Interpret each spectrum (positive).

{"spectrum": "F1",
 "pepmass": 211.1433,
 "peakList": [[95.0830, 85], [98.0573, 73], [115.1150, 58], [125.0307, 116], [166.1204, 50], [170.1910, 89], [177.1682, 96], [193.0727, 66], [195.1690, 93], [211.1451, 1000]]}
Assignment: Composition C11H19N2O2+; not identified further. A better scan would help confirm this. RT 8.6 min.

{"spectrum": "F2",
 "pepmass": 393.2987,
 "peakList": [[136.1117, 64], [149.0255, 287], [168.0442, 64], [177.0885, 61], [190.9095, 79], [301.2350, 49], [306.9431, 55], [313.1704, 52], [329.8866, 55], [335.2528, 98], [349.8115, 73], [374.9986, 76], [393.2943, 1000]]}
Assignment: Best ion formula, uncertain: C22H42NaO4+. A better scan would help confirm this. RT 7.6 min.

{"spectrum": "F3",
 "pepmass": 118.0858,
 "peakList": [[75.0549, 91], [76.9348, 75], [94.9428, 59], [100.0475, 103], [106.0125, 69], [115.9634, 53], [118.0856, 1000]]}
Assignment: Best ion formula, uncertain: C5H12NO2+. RT 8.5 min.

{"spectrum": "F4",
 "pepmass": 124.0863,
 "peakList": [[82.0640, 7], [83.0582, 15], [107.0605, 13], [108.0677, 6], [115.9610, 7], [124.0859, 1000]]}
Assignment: Composition C6H10N3+; not identified further. RT 8.9 min.
Assigned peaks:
82.0640 C5H8N+ (CH2N2 lost)
107.0605 C6H7N2+ (NH3 lost)
108.0677 C6H8N2+•
124.0859 C6H10N3+ precursor

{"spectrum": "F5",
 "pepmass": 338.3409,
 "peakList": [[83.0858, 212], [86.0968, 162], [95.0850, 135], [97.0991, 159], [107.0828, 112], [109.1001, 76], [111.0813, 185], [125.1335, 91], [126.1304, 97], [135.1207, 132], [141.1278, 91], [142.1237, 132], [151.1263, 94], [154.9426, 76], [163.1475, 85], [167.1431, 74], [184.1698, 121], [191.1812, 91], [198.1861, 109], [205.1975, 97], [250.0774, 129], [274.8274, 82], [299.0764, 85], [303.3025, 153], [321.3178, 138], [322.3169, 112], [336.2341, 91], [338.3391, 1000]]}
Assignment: Composition C22H44NO+; not identified further. RT 7.7 min.

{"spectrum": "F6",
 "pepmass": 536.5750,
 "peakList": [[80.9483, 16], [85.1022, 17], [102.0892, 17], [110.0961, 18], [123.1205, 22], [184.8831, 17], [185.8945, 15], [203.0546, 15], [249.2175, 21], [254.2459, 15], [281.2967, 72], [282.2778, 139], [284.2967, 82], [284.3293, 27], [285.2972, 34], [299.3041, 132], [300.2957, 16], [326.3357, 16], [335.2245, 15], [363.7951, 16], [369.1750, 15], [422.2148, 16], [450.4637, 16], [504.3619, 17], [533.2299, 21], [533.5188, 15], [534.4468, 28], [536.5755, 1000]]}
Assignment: Best ion formula, uncertain: C36H74NO+. RT 8.8 min.

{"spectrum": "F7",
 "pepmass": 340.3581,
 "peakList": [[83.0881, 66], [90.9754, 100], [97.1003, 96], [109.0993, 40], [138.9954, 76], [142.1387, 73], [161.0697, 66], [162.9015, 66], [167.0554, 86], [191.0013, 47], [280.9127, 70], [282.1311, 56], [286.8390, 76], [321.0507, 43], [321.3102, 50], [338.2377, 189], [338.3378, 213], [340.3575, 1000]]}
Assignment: Best ion formula, uncertain: C22H46NO+. A better scan would help confirm this. RT 8.4 min.

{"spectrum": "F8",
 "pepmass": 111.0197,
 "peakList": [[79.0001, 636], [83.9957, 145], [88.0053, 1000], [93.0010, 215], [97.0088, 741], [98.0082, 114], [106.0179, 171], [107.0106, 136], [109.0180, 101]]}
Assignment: Best ion formula, uncertain: C2H8O3P+. A better scan would help confirm this. Much of the strong signal is not assigned to this ion. RT 9.0 min.

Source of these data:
Acquired on: maXis
Sample metadata: run type: blank; method: C18 reverse phase, positive ESI, maXis Impact HD
Dataset: HMP cultures full set
Repository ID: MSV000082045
